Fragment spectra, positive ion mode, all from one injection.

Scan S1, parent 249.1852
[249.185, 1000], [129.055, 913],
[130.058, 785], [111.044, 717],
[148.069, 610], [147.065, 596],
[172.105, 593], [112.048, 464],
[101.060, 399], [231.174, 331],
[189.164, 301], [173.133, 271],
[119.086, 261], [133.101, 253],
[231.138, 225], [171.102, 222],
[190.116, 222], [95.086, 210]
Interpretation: Ion C16H25O2+, likely [M+H]+ of C16H24O2; structure open. It comes off at 9.9 min.

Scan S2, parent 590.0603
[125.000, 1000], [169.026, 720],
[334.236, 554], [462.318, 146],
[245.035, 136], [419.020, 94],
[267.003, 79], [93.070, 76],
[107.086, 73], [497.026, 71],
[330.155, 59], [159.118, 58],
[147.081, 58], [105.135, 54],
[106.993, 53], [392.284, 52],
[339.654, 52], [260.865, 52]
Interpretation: Fragments with one fitting formula: 107.086 C8H11+, 93.070 C7H9+. It comes off at 10.0 min.

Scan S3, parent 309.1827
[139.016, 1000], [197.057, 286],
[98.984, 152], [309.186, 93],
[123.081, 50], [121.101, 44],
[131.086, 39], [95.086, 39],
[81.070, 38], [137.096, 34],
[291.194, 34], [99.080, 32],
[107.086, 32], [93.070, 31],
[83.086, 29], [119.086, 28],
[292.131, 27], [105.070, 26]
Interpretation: Tentative formulas, best first: C14H30O5P+ (93% of fragment height). If right, neutral C14H29O5P, [M+H]+. Under C14H30O5P+: fragment formulas: 197.057 C6H14O5P+, 139.016 C3H8O4P+, 123.081 C8H11O+, 121.101 C9H13+, 98.984 H4O4P+. It comes off at 10.0 min.

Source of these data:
Source given for the study: environmental samples
Mass spectrometer: Q Exactive
Material: reef water dissolved organic matter
Setting: coral reef
Data set: Moorea2021 Diel PearlJam Recharge
MassIVE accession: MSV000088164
